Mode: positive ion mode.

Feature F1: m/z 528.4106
[57.0702,182] C4H9+
[71.0855,261] C5H11+
[85.1012,246] C6H13+
[89.0596,1000] C4H9O2+
[99.0441,100] C5H7O2+
[119.0855,150] C9H11+
[133.0859,534] C6H13O3+
[177.1121,208] C8H17O4+
[229.2160,94] C14H29O2+
[511.3873,164]
-> Tentatively CCCCCCCCCCOCCOCCOCCOCCOCCOCCOCCOCCO or a related isomer (C26H54O9, [M+NH4]+). Likely class: Organooxygen compounds. Confidence 0.69. Observed at 393 s.
Ranked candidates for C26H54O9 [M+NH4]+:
0.69 CCCCCCCCCCOCCOCCOCCOCCOCCOCCOCCOCCO
0.31 other

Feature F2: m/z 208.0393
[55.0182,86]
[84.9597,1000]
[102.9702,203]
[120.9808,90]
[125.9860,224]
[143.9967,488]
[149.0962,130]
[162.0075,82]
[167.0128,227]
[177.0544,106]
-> Reads as calcium adduct ion (CaC7H10N3O2+). A better scan would help confirm this. Confidence 0.79. Observed at 398 s.

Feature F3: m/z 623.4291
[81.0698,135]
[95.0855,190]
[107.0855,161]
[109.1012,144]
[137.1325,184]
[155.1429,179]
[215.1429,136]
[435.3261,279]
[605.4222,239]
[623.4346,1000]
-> Fragments with one fitting formula: 155.1429 C10H19O+, 137.1325 C10H17+, 109.1012 C8H13+, 107.0855 C8H11+, 95.0855 C7H11+, 81.0698 C6H9+. Observed at 394 s.

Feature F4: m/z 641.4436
[95.0854,531] C7H11+
[107.0855,451] C8H11+
[109.1011,433] C8H13+
[137.1324,479] C10H17+
[155.1429,398] C10H19O+
[227.1255,380]
[241.1586,518] C17H21O+
[435.3261,600] C30H43O2+
[623.4302,1000] C39H59O6+ loss of H2O
[641.4348,409] C39H61O7+ precursor
-> Tentative composition C39H61O7+. Another ion of the same compound would help confirm this. Confidence 0.59. Observed at 394 s.

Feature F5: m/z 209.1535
[55.0182,660] C3H3O+
[99.0440,394] C5H7O2+
[123.0804,567] C8H11O+ loss of C5H10O
[149.0596,436]
[149.1324,376] C11H17+ loss of C2H4O2
[151.1116,501] C10H15O+ loss of C3H6O
[169.0495,559]
[177.0544,980]
[191.0702,475]
[209.1532,1000] C13H21O2+ precursor
-> Ion C13H21O2+, likely [M+H]+ of C13H20O2; structure open. Confidence 0.86. Observed at 395 s.

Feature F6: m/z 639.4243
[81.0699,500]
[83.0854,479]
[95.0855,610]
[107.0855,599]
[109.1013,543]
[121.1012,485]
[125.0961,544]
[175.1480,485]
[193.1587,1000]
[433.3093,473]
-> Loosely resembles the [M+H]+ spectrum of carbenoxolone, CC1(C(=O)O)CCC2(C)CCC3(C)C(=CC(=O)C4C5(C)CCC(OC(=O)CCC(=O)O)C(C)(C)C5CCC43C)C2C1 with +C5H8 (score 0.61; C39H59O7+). Candidate ion formulas, none certain: C39H59O7+ 0.61. The first would be C39H58O7 as [M+H]+. Assuming C39H59O7+: assigned ions: 433.3093 C30H41O2+, 193.1587 C13H21O+, 175.1480 C13H19+, 125.0961 C8H13O+, 121.1012 C9H13+, 109.1013 C8H13+, 107.0855 C8H11+, 95.0855 C7H11+, 83.0854 C6H11+, 81.0699 C6H9+. Observed at 382 s.

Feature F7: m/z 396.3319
[57.0702,233] C4H9+
[71.0856,268] C5H11+
[81.0699,78] C6H9+
[85.1011,261] C6H13+
[89.0596,1000] C4H9O2+
[133.0858,565] C6H13O3+
[177.1122,125] C8H17O4+
[239.1487,258] C10H23O6+
[355.1521,78]
[379.3050,398] C20H43O6+ loss of NH3
-> Tentatively 2-[2-[2-[2-(2-decoxyethoxy)ethoxy]ethoxy]ethoxy]ethanol, CCCCCCCCCCOCCOCCOCCOCCOCCO or a related isomer (C20H42O6, [M+NH4]+). Likely class: Organooxygen compounds. Confidence 0.51. Observed at 390 s.
Ranked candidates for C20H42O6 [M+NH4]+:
0.51 2-[2-[2-[2-(2-decoxyethoxy)ethoxy]ethoxy]ethoxy]ethanol, CCCCCCCCCCOCCOCCOCCOCCOCCO
0.06 CCCCC(C)CCCCOCCOCCOCCOCCOCCO
0.05 CCCCCCC(C)CCOCCOCCOCCOCCOCCO
0.04 CC(C)CCCCCCCOCCOCCOCCOCCOCCO
0.04 CCCCCC(C)CCCOCCOCCOCCOCCOCCO
0.30 other

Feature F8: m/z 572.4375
[57.0701,227] C4H9+
[59.0494,322] C3H7O+
[71.0856,323] C5H11+
[85.1012,263] C6H13+
[89.0597,1000] C4H9O2+
[109.1012,249] C8H13+
[125.0961,235] C8H13O+
[133.0859,541] C6H13O3+
[177.1123,166] C8H17O4+
[313.2737,359] C19H37O3+
-> Ion C28H62NO10+, likely [M+NH4]+ of C28H58O10; structure open. Likely class: Organooxygen compounds. Confidence 0.75. Observed at 393 s.
Ranked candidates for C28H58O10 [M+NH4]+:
0.38 CCCCCCCCCCOCCOCCOCCOCCOCCOCCOCCOCCOCCO
0.62 other

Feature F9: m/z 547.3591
[81.0699,41] C6H9+
[95.0854,43] C7H11+
[119.0855,41] C9H11+
[125.0959,64] C8H13O+
[213.1117,54] C11H17O4+
[227.1276,61] C12H19O4+
[405.2612,47] C22H38NaO5+
[431.2783,78]
[489.3175,45] C27H46NaO6+ loss of C3H6O
[547.3632,1000] C30H52NaO7+ precursor
-> Tentative composition C30H52NaO7+. A better scan would help confirm this. Confidence 0.76. Observed at 393 s.

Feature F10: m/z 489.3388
[59.0494,62] C3H7O+
[81.0699,32] C6H9+
[91.0541,24] C7H7+
[93.0699,107] C7H9+
[95.0855,26] C7H11+
[107.0854,34] C8H11+
[109.1011,27] C8H13+
[111.0803,38] C7H11O+
[125.0960,22] C8H13O+
[489.3405,1000] C24H50NaO8+ precursor
-> Tentatively CCCCCCCCCCOCCOCCOCCOCCOCCOCCOCCO or a related isomer (C24H50O8, [M+Na]+). Likely class: Organooxygen compounds. Another ion of the same compound would help confirm this. Confidence 0.61. Observed at 393 s.

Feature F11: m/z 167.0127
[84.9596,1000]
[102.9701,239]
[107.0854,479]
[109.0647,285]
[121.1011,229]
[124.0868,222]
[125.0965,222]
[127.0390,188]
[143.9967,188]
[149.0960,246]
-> Reads as calcium adduct ion (CaC5H7N2O2+). Confidence 0.54. Observed at 392 s.

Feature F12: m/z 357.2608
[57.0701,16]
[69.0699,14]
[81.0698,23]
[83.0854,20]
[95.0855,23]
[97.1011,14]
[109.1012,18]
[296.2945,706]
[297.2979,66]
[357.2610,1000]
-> Tentative composition C18H38NaO5+. Observed at 391 s.

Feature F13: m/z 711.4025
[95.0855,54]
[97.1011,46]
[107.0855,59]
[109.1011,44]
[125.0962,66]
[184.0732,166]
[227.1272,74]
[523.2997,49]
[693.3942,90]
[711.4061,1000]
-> Candidate ion formulas, none certain: C48H55O5+ 0.72. The first would be C48H54O5 as [M+H]+. Assuming C48H55O5+: fragments: 693.3942 C48H53O4+, 523.2997 C39H39O+, 227.1272 C12H19O4+, 125.0962 C8H13O+, 109.1011 C8H13+, 107.0855 C8H11+, 97.1011 C7H13+, 95.0855 C7H11+. Observed at 398 s.

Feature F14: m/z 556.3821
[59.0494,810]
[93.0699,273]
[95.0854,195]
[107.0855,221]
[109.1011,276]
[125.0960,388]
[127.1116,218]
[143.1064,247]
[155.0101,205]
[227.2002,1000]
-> Candidate ion formulas, none certain: C30H54NO8+ 0.15. Fragments with one fitting formula: 143.1064 C8H15O2+, 127.1116 C8H15O+, 125.0960 C8H13O+, 109.1011 C8H13+, 107.0855 C8H11+, 95.0854 C7H11+, 93.0699 C7H9+, 59.0494 C3H7O+. Observed at 396 s.

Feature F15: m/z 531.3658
[81.0699,41] C6H9+
[93.0699,34] C7H9+
[95.0855,41] C7H11+
[107.0855,44] C8H11+
[125.0960,57] C8H13O+
[189.1124,36] C9H17O4+
[227.1273,45] C12H19O4+
[415.2818,200] C24H40NaO4+
[473.3237,70] C27H46NaO5+ loss of C3H6O
[531.3681,1000] C30H52NaO6+ precursor
-> Ion C30H52NaO6+, likely [M+Na]+ of C30H52O6; structure open. Confidence 0.88. Observed at 389 s.

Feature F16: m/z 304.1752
[58.0654,68]
[81.0699,50] C6H9+
[91.0542,229] C7H7+
[95.0855,61] C7H11+
[109.1012,34]
[113.0596,1000] C6H9O2+
[114.0630,32]
[203.1794,41]
[211.2054,49]
[212.2371,131]
-> Tentatively C=C(C)C(=O)OCCOCCOCCOC(=O)C(=C)C or a related isomer (C14H22O6, [M+NH4]+). Likely class: Carboxylic acids and derivatives. Confidence 0.52. Observed at 387 s.
Ranked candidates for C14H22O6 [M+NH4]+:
0.46 C=C(C)C(=O)OCCOCCOCCOC(=O)C(=C)C
0.54 other

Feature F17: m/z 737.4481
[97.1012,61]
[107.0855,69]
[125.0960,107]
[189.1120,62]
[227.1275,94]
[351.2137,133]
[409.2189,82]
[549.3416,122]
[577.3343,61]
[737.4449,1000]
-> Fragments with one fitting formula: 125.0960 C8H13O+, 107.0855 C8H11+, 97.1012 C7H13+. Observed at 383 s.

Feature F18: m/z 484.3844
[57.0701,212] C4H9+
[71.0855,253] C5H11+
[73.0648,65] C4H9O+
[85.1011,260] C6H13+
[89.0596,1000] C4H9O2+
[133.0858,526] C6H13O3+
[177.1120,189] C8H17O4+
[229.2160,96] C14H29O2+
[327.2006,103] C14H31O8+
[467.3597,193]
-> Tentatively CCCCCCCCCCOCCOCCOCCOCCOCCOCCOCCO or a related isomer (C24H50O8, [M+NH4]+). Likely class: Organooxygen compounds. Confidence 0.67. Observed at 391 s.
Ranked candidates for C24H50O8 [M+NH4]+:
0.67 CCCCCCCCCCOCCOCCOCCOCCOCCOCCOCCO
0.33 other

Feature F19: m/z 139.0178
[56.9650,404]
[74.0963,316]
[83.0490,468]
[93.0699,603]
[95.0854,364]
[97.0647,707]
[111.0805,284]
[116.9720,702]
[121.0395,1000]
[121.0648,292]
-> No annotation. Observed at 388 s.

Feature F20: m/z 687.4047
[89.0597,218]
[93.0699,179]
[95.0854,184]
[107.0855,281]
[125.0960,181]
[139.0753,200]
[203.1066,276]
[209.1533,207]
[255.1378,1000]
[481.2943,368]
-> Fragments with one fitting formula: 139.0753 C8H11O2+, 125.0960 C8H13O+, 107.0855 C8H11+, 95.0854 C7H11+, 93.0699 C7H9+, 89.0597 C4H9O2+. Often a marker: 89.0597 (polyethylene glycol unit); isomers are possible. Observed at 390 s.

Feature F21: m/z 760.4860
[97.1012,259] C7H13+
[125.0960,520] C8H13O+
[189.1120,544] C9H17O4+
[227.1275,1000] C12H19O4+
[275.2004,166] C18H27O2+
[293.2108,306] C18H29O3+
[397.2220,275] C21H33O7+
[399.2372,219] C21H35O7+
[415.2325,379] C21H35O8+
[569.3322,151] C30H49O10+
-> Ion C39H70NO13+, likely [M+NH4]+ of C39H66O13; structure open. Confidence 0.88. Observed at 387 s.

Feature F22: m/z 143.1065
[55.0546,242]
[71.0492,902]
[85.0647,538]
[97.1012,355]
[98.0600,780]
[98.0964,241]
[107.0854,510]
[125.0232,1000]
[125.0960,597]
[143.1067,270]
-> Mass differences fit H2O to 125.0960, 2 H2O to 107.0854, CH2O2 to 97.1012. Fragments with one fitting formula: 125.0960 C8H13O+, 98.0964 C6H12N+, 98.0600 C5H8NO+, 97.1012 C7H13+, 85.0647 C5H9O+, 71.0492 C4H7O+, 55.0546 C4H7+. Observed at 395 s.

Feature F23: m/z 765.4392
[97.1011,63] C7H13+
[125.0959,97] C8H13O+
[189.1119,73] C9H17O4+
[211.0938,111] C9H16NaO4+
[227.1273,135] C12H19O4+
[351.2137,184] C18H32NaO5+
[437.2138,126] C21H34NaO8+
[577.3353,185]
[578.3381,45]
[765.4373,1000] C39H66NaO13+ precursor
-> Ion C39H66NaO13+, likely [M+Na]+ of C39H66O13; structure open. Confidence 0.81. Observed at 387 s.

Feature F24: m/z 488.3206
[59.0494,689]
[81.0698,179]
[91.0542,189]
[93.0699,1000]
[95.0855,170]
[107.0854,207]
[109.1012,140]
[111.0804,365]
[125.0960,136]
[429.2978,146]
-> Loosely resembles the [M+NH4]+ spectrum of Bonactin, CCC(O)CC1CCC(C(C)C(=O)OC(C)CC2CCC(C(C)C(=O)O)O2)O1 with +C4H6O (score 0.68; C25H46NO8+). Candidate ion formulas, none certain: C25H46NO8+ 0.47. Fragments with one fitting formula: 125.0960 C8H13O+, 111.0804 C7H11O+, 109.1012 C8H13+, 107.0854 C8H11+, 95.0855 C7H11+, 93.0699 C7H9+, 91.0542 C7H7+, 81.0698 C6H9+, 59.0494 C3H7O+. Often a marker: 91.0542 (benzyl or tropylium); isomers are possible. Observed at 384 s.

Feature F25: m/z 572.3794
[59.0494,731] C3H7O+
[95.0855,205] C7H11+
[107.0854,251] C8H11+
[109.1011,402] C8H13+
[123.0803,211] C8H11O+
[125.0960,385] C8H13O+
[127.1116,264] C8H15O+
[143.1066,202] C8H15O2+
[209.1535,336] C13H21O2+
[313.2733,1000] C19H37O3+
-> Tentative composition C30H54NO9+. The call may need more than this one scan. Confidence 0.65. Observed at 384 s.

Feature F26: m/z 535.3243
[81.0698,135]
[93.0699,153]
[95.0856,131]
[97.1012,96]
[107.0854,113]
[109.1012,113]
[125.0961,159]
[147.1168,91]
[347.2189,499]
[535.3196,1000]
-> Candidate ion formulas, none certain: C32H41F2N4O+ 0.58; C28H48NaO8+ 0.24. The first would be C32H40F2N4O as [M+H]+. Assuming C32H41F2N4O+: peaks explained: 347.2189 C22H29F2O+, 147.1168 C11H15+, 125.0961 C8H13O+, 109.1012 C8H13+, 107.0854 C8H11+, 97.1012 C7H13+, 95.0856 C7H11+, 93.0699 C7H9+, 81.0698 C6H9+. Observed at 395 s.

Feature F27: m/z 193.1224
[93.0698,47] C7H9+
[105.0698,80] C8H9+ loss of C4H8O2
[107.0854,46] C8H11+ loss of C4H6O2
[133.0648,78] C9H9O+ loss of C3H8O
[133.1011,85] C10H13+ loss of C2H4O2
[135.1168,100] C10H15+ loss of C2H2O2
[147.1168,55] C11H15+ loss of CH2O2
[161.0596,153]
[175.1479,75]
[193.1223,1000] C12H17O2+ precursor
-> Composition C12H17O2+; not identified further. Confidence 1.00. Observed at 383 s.

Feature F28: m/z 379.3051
[57.0701,277] C4H9+
[69.0700,107] C5H9+
[71.0855,322] C5H11+
[81.0699,110] C6H9+
[85.1012,238] C6H13+
[89.0596,1000] C4H9O2+
[93.0697,117] C7H9+
[95.0855,163] C7H11+
[109.1013,105] C8H13+
[133.0859,407] C6H13O3+
-> Ion C20H43O6+, likely [M+H]+ of C20H42O6; structure open. Likely class: Organooxygen compounds. A better scan would help confirm this. Confidence 0.90. Observed at 394 s.
Ranked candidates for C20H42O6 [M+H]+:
0.07 CCCCCCCCOCC(C)OCC(C)OCCOCCOCCO (in silico)
0.04 CCCCC(CC)COCC(C)OCC(C)OCCOCCOCCO (in silico)
0.89 other

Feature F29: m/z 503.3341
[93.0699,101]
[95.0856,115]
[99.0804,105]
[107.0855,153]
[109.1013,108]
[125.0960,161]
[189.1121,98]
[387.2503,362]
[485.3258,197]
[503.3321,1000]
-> Fragments with one fitting formula: 125.0960 C8H13O+, 109.1013 C8H13+, 107.0855 C8H11+, 99.0804 C6H11O+, 95.0856 C7H11+, 93.0699 C7H9+. Observed at 383 s.

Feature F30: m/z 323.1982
[57.0701,30]
[81.0698,35]
[136.9997,1000] C3H6O4P+
[155.0103,162] C3H8O5P+
[178.0263,31]
[193.0623,64] C7H14O4P+
[211.0729,259] C7H16O5P+
[267.1356,113] C11H24O5P+ loss of C4H8
[305.2470,46]
[323.1983,76] C15H32O5P+ precursor
-> [M+H]+ of C15H31O5P, probably butyl 3-dibutoxyphosphorylpropanoate, CCCCOC(=O)CCP(=O)(OCCCC)OCCCC. Likely class: Organic phosphonic acids and derivatives. Confidence 0.71. Observed at 384 s.
Ranked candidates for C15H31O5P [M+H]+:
0.71 butyl 3-dibutoxyphosphorylpropanoate, CCCCOC(=O)CCP(=O)(OCCCC)OCCCC
0.29 other

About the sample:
Source given for the study: built environment
MS platform: Q Exactive
This injection: material: metal surface swab; surface location: elevator_DoorClose; extract: 50% ethanol; method: C18 positive ESI Q Exactive Plus; setting: teaching building
Study: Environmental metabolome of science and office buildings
